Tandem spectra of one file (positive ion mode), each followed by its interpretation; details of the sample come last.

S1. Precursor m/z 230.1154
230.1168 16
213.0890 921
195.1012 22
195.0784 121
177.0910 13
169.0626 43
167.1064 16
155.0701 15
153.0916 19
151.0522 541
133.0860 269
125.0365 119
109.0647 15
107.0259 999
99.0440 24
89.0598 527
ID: [M+NH4]+ of C8H17ClO4, probably 2-[2-[2-(2-chloroethoxy)ethoxy]ethoxy]ethanol, OCCOCCOCCOCCCl. Class: Organooxygen compounds. Confidence 0.72. RT = 3.6 min.
Assigned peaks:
- m/z 89.0598 C4H9O2+ (*CCOCCO)
- m/z 107.0259 C4H8ClO+ (*CCOCCCl)
- m/z 125.0365 C4H10ClO2+ (*OCCOCCCl)
- m/z 151.0522 C6H12ClO2+ (*CCOCCOCCCl)
- m/z 169.0626 C6H14ClO3+ (*OCCOCCOCCCl)
- m/z 195.0784 C8H16ClO3+
- m/z 213.0890 C8H18ClO4+
- m/z 230.1168 C8H21ClNO4+ precursor
Candidates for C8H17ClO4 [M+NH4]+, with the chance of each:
- 2-[2-[2-(2-chloroethoxy)ethoxy]ethoxy]ethanol, OCCOCCOCCOCCCl (0.72)
- other (0.28)

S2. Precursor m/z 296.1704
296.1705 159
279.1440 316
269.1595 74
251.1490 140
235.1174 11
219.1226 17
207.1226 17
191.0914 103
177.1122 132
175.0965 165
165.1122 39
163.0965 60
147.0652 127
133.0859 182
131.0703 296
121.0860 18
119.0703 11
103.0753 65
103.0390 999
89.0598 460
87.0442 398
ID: Tentatively 1,4,7,10,13,16-hexaoxacyclooctadecan-2-one, O=C1COCCOCCOCCOCCOCCO1 (C12H22O7, [M+NH4]+). Confidence 0.66. RT = 3.6 min.
Assigned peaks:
- m/z 87.0442 C4H7O2+
- m/z 89.0598 C4H9O2+
- m/z 103.0390 C4H7O3+
- m/z 103.0753 C5H11O2+
- m/z 131.0703 C6H11O3+
- m/z 147.0652 C6H11O4+
- m/z 163.0965 C7H15O4+
- m/z 175.0965 C8H15O4+
- m/z 177.1122 C8H17O4+
- m/z 191.0914 C8H15O5+
- m/z 251.1490 C11H23O6+
- m/z 269.1595 C11H25O7+
- m/z 279.1440 C12H23O7+
- m/z 296.1705 C12H26NO7+ precursor
Candidates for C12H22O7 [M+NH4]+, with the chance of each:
- 1,4,7,10,13,16-hexaoxacyclooctadecan-2-one, O=C1COCCOCCOCCOCCOCCO1 (0.66)
- other (0.34)

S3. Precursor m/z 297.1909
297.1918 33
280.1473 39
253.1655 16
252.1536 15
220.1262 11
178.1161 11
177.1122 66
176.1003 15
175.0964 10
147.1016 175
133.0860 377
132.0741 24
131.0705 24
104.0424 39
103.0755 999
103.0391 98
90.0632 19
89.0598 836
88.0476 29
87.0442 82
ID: [M+H]+ of C13H28O7, probably hexaethylene glycol monomethyl ether, COCCOCCOCCOCCOCCOCCO. Class: Organooxygen compounds. Confidence 0.75. RT = 3.6 min.
Assigned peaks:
- m/z 87.0442 C4H7O2+
- m/z 89.0598 C4H9O2+
- m/z 103.0391 C4H7O3+
- m/z 103.0755 C5H11O2+ (*CCOCCOC)
- m/z 147.1016 C7H15O3+ (*CCOCCOCCOC)
- m/z 177.1122 C8H17O4+
- m/z 297.1918 C13H29O7+ precursor
Candidates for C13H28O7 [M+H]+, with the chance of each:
- hexaethylene glycol monomethyl ether, COCCOCCOCCOCCOCCOCCO (0.75)
- other (0.25)

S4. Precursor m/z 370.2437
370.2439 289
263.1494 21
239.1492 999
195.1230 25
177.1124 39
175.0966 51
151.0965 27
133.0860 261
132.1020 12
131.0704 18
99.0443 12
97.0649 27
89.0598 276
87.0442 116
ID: C16H36NO8+; most likely C16H32O8 as [M+NH4]+. No structure assigned. This scan alone may not settle the call. Confidence 0.74. RT = 3.6 min.
Assigned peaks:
- m/z 87.0442 C4H7O2+
- m/z 89.0598 C4H9O2+
- m/z 175.0966 C8H15O4+
- m/z 239.1492 C10H23O6+
- m/z 370.2439 C16H36NO8+ precursor

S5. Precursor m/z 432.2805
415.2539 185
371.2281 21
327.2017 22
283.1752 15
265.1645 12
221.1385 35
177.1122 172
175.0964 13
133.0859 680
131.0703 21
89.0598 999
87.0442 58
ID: [M+NH4]+ of C18H38O10, probably Nonaethylene glycol, OCCOCCOCCOCCOCCOCCOCCOCCOCCO. Confidence 0.88. RT = 3.6 min.
Assigned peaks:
- m/z 87.0442 C4H7O2+
- m/z 89.0598 C4H9O2+ (*CCOCCO)
- m/z 177.1122 C8H17O4+ (*CCOCCOCCOCCO)
- m/z 415.2539 C18H39O10+
Candidates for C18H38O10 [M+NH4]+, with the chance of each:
- Nonaethylene glycol, OCCOCCOCCOCCOCCOCCOCCOCCOCCO (0.88)
- other (0.12)

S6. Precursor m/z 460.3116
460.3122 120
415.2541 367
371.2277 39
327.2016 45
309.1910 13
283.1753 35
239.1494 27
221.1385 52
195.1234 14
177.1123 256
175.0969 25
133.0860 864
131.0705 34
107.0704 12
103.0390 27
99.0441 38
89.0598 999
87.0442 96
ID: Tentatively PEG-10EO, CCOCCOCCOCCOCCOCCOCCOCCOCCOCCO (C20H42O10, [M+NH4]+). Class: Organooxygen compounds. Confidence 0.55. RT = 3.6 min.
Assigned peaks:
- m/z 87.0442 C4H7O2+
- m/z 89.0598 C4H9O2+
- m/z 177.1123 C8H17O4+
- m/z 221.1385 C10H21O5+
- m/z 327.2016 C14H31O8+
- m/z 415.2541 C18H39O10+
- m/z 460.3122 C20H46NO10+ precursor
Candidates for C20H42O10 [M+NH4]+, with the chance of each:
- PEG-10EO, CCOCCOCCOCCOCCOCCOCCOCCOCCOCCO (0.55)
- other (0.45)

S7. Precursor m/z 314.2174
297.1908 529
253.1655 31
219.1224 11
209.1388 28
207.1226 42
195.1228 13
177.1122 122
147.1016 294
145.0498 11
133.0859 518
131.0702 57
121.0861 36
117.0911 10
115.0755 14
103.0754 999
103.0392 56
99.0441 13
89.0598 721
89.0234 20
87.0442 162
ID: [M+NH4]+ of C13H28O7, probably hexaethylene glycol monomethyl ether, COCCOCCOCCOCCOCCOCCO. Class: Organooxygen compounds. Confidence 0.80. RT = 3.6 min.
Assigned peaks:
- m/z 87.0442 C4H7O2+
- m/z 89.0598 C4H9O2+
- m/z 103.0392 C4H7O3+
- m/z 103.0754 C5H11O2+ (*CCOCCOC)
- m/z 131.0702 C6H11O3+
- m/z 147.1016 C7H15O3+ (*CCOCCOCCOC)
- m/z 297.1908 C13H29O7+
Candidates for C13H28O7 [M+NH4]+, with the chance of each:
- hexaethylene glycol monomethyl ether, COCCOCCOCCOCCOCCOCCO (0.80)
- other (0.20)

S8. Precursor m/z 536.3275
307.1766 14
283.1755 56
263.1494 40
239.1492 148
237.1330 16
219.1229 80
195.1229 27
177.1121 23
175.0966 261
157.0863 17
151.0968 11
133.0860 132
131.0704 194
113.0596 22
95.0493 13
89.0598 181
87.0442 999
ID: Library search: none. No formula scored well. By mass alone: 131.0704 C6H11O3+, 89.0598 C4H9O2+, 87.0442 C4H7O2+. RT = 3.7 min

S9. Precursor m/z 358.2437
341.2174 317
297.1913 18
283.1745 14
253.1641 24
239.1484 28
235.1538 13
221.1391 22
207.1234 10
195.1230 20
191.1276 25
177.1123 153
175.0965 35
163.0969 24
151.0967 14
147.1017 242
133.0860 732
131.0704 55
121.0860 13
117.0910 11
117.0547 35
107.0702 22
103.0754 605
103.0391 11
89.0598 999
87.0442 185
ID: [M+NH4]+ of C15H32O8, probably COCCOCCOCCOCCOCCOCCOCCO. Class: Organooxygen compounds. Confidence 0.75. RT = 3.7 min.
Assigned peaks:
- m/z 87.0442 C4H7O2+
- m/z 89.0598 C4H9O2+
- m/z 103.0754 C5H11O2+ (*CCOCCOC)
- m/z 131.0704 C6H11O3+
- m/z 147.1017 C7H15O3+ (*CCOCCOCCOC)
- m/z 177.1123 C8H17O4+
- m/z 341.2174 C15H33O8+
Candidates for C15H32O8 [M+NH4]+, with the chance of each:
- COCCOCCOCCOCCOCCOCCOCCO (0.75)
- other (0.25)

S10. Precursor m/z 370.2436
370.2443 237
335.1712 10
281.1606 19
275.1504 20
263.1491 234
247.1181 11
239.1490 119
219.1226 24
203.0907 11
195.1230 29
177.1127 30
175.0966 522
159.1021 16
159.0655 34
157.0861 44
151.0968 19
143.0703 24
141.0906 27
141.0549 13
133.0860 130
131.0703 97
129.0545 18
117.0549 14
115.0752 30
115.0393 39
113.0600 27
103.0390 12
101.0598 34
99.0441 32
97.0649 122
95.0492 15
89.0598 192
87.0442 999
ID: C16H36NO8+; most likely C16H32O8 as [M+NH4]+. No structure assigned. Confidence 0.79. RT = 3.7 min.
Assigned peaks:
- m/z 87.0442 C4H7O2+
- m/z 89.0598 C4H9O2+
- m/z 97.0649 C6H9O+
- m/z 131.0703 C6H11O3+
- m/z 157.0861 C8H13O3+
- m/z 175.0966 C8H15O4+
- m/z 239.1490 C10H23O6+
- m/z 370.2443 C16H36NO8+ precursor

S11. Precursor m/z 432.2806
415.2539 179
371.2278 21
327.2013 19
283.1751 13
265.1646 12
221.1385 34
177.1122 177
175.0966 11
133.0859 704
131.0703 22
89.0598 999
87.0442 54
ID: [M+NH4]+ of C18H38O10, probably Nonaethylene glycol, OCCOCCOCCOCCOCCOCCOCCOCCOCCO. Class: Organooxygen compounds. Confidence 0.88. RT = 3.7 min.
Assigned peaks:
- m/z 87.0442 C4H7O2+
- m/z 89.0598 C4H9O2+ (*CCOCCO)
- m/z 177.1122 C8H17O4+ (*CCOCCOCCOCCO)
- m/z 415.2539 C18H39O10+
Candidates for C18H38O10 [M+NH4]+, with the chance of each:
- Nonaethylene glycol, OCCOCCOCCOCCOCCOCCOCCOCCOCCO (0.88)
- other (0.12)

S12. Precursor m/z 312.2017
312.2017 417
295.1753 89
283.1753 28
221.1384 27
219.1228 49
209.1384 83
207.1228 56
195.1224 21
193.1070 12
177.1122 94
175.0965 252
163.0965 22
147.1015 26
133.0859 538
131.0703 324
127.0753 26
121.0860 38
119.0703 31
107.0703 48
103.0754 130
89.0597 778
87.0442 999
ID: C13H30NO7+; most likely C13H26O7 as [M+NH4]+. No structure assigned. Confidence 0.80. RT = 3.7 min.
Assigned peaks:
- m/z 87.0442 C4H7O2+
- m/z 89.0597 C4H9O2+
- m/z 103.0754 C5H11O2+
- m/z 107.0703 C4H11O3+
- m/z 131.0703 C6H11O3+
- m/z 177.1122 C8H17O4+
- m/z 207.1228 C9H19O5+
- m/z 209.1384 C9H21O5+
- m/z 219.1228 C10H19O5+
- m/z 295.1753 C13H27O7+
- m/z 312.2017 C13H30NO7+ precursor
Candidates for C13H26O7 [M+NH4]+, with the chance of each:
- COCCOCCOCCOCCOCCC(=O)OC (0.29)
- OCCOCCOCCOCCOCCOCC1CO1 (0.04)
- COCCOCCOCCOCCOCCOCC=O (0.04)
- other (0.63)

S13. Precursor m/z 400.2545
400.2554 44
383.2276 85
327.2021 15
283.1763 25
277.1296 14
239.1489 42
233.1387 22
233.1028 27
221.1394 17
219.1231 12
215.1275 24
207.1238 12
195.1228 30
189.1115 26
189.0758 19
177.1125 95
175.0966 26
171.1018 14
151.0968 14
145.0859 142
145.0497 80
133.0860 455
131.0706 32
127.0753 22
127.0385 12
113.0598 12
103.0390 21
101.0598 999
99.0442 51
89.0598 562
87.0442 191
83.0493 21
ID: C17H38NO9+; most likely C17H34O9 as [M+NH4]+. No structure assigned. Confidence 0.89. RT = 3.7 min.
Assigned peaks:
- m/z 87.0442 C4H7O2+
- m/z 89.0598 C4H9O2+
- m/z 99.0442 C5H7O2+
- m/z 101.0598 C5H9O2+
- m/z 145.0497 C6H9O4+
- m/z 145.0859 C7H13O3+
- m/z 177.1125 C8H17O4+
- m/z 239.1489 C10H23O6+
- m/z 383.2276 C17H35O9+
- m/z 400.2554 C17H38NO9+ precursor
Candidates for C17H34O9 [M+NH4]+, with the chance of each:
- COCCOCCOCCOCCOCCOCCOCCC(=O)OC (0.16)
- CCOC(=O)CCOCCOCCOCCOCCOCCOCCO (0.12)
- other (0.72)

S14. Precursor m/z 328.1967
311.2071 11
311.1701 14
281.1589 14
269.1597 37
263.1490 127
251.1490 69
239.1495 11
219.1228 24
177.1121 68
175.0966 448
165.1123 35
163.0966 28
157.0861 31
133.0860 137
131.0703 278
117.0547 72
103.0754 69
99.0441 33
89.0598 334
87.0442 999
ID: C13H30NO8+; most likely C13H26O8 as [M+NH4]+. No structure assigned. This scan alone may not settle the call. Confidence 0.91. RT = 3.7 min.
Assigned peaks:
- m/z 87.0442 C4H7O2+
- m/z 89.0598 C4H9O2+
- m/z 103.0754 C5H11O2+
- m/z 117.0547 C5H9O3+
- m/z 131.0703 C6H11O3+
- m/z 175.0966 C8H15O4+
- m/z 177.1121 C8H17O4+
- m/z 251.1490 C11H23O6+
- m/z 263.1490 C12H23O6+
Candidates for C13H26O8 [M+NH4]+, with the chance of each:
- COC(=O)COCCOCCOCCOCCOCCO (0.16)
- other (0.84)

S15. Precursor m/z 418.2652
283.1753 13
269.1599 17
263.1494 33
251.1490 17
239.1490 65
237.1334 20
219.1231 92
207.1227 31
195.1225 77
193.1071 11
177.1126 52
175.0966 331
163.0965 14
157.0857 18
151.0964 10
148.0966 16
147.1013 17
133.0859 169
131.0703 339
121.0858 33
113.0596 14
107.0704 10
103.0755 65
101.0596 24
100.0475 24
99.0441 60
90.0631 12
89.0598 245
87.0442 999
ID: C17H40NO10+; most likely C17H36O10 as [M+NH4]+. No structure assigned. Confidence 0.75. RT = 3.7 min.
Assigned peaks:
- m/z 87.0442 C4H7O2+
- m/z 89.0598 C4H9O2+
- m/z 99.0441 C5H7O2+
- m/z 103.0755 C5H11O2+
- m/z 131.0703 C6H11O3+
- m/z 175.0966 C8H15O4+
- m/z 177.1126 C8H17O4+
- m/z 195.1225 C8H19O5+
- m/z 219.1231 C10H19O5+
- m/z 239.1490 C10H23O6+
Candidates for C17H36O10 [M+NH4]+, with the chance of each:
- COC(O)COCCOCCOCCOCCOCCOCCOCCO (0.17)
- other (0.83)

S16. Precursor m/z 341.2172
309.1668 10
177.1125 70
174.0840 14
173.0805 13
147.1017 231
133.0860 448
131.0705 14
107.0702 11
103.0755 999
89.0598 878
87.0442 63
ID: Tentatively COCCOCCOCCOCCOCCOCCOCCO (C15H32O8, [M+H]+). Class: Organooxygen compounds. Confidence 0.70. RT = 3.8 min.
Assigned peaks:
- m/z 87.0442 C4H7O2+
- m/z 89.0598 C4H9O2+
- m/z 103.0755 C5H11O2+
- m/z 147.1017 C7H15O3+
- m/z 177.1125 C8H17O4+
Candidates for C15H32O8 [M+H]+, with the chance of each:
- COCCOCCOCCOCCOCCOCCOCCO (0.70)
- other (0.30)

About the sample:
Source given for the study: Ocean Environmental Samples
Acquired on: Q Exactive
Method: Q Exactive LC-MS
Project: 220420 PlumesBlooms EnvMetabOrbi
